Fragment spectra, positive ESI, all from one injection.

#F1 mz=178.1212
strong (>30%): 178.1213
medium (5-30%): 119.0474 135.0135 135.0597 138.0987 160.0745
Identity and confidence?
Losses from the precursor: C3H9N to 119.0474. Ion formula probably C11H16NO+. A better scan would help confirm this. Retention time: 571 s.

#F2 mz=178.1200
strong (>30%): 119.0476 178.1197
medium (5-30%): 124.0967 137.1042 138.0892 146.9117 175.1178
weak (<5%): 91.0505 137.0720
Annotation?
Ion formula probably C9H17NNaO+. A better scan would help confirm this. Retention time: 583 s.

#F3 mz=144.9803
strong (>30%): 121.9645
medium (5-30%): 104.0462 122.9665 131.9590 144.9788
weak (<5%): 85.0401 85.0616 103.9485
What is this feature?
Composition C2H7ClO3P+; not identified further. A better scan would help confirm this. Some main peaks are unassigned, so the spectrum may be mixed. Retention time: 574 s.

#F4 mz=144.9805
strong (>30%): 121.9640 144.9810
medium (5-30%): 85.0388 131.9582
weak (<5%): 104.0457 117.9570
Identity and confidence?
Ion formula probably C2H7ClO3P+. A better scan would help confirm this. Some main peaks are unassigned, so the spectrum may be mixed. Retention time: 582 s.

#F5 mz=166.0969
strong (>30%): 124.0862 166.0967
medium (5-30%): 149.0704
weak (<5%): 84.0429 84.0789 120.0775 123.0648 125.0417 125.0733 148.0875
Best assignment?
Losses from the precursor: C2H2O to 124.0862. Likely formula C8H11N3O ([M+H]+, ion C8H12N3O+). A better scan would help confirm this. (p = 0.92). Retention time: 568 s.

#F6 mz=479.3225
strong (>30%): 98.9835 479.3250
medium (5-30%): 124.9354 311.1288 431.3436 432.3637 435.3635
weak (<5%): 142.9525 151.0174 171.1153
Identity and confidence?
Small ions: 171.1153 C13H15+. Retention time: 571 s.

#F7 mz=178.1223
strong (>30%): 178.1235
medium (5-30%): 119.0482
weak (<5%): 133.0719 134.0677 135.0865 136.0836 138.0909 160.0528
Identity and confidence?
Losses from the precursor: C3H9N to 119.0482. Small ions: 138.0909 C8H12NO+. Ranked ion formulas (unconfirmed): C11H16NO+ 0.38. Retention time: 581 s.

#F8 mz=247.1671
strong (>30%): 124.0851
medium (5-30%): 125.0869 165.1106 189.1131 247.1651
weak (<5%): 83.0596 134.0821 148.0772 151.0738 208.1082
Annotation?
Composition C12H19N6+; not identified further. A better scan would help confirm this. Some main peaks are unassigned, so the spectrum may be mixed. Retention time: 577 s.

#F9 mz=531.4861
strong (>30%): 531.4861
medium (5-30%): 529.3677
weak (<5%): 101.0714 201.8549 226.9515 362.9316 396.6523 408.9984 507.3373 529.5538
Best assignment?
Ion formula probably C32H64N2NaO2+. Another ion of the same compound would help confirm this. Retention time: 583 s.

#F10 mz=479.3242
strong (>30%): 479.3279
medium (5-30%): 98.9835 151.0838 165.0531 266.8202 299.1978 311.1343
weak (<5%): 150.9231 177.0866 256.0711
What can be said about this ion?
No annotation. Retention time: 576 s.

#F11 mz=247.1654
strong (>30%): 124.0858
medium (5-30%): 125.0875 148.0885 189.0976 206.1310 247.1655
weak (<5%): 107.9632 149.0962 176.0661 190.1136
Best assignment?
Ion formula probably C12H19N6+. A better scan would help confirm this. (p = 0.86). Retention time: 577 s.

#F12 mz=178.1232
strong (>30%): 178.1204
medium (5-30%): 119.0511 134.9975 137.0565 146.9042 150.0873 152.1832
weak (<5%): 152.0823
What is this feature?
Ion formula probably C11H16NO+. A better scan would help confirm this. Retention time: 572 s.

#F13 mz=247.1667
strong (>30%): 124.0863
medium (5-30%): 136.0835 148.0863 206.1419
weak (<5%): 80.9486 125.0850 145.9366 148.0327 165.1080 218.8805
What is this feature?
Ion formula probably C12H19N6+. A better scan would help confirm this. (p = 0.90). Retention time: 573 s.

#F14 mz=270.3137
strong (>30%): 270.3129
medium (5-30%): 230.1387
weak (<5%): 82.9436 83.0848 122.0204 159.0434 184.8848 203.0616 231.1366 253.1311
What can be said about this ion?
Composition C18H40N+; not identified further. A better scan would help confirm this. Retention time: 577 s.

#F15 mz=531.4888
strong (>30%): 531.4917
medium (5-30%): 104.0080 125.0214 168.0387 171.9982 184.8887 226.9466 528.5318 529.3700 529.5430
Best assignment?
Small ions: 168.0387 C6H6N3O3+. Retention time: 582 s.

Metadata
Species: Homo sapiens
Instrument: maXis
Study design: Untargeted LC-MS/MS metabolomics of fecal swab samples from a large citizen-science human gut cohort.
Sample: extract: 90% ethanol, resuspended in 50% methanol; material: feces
Data set: AmericanGut3K dataset
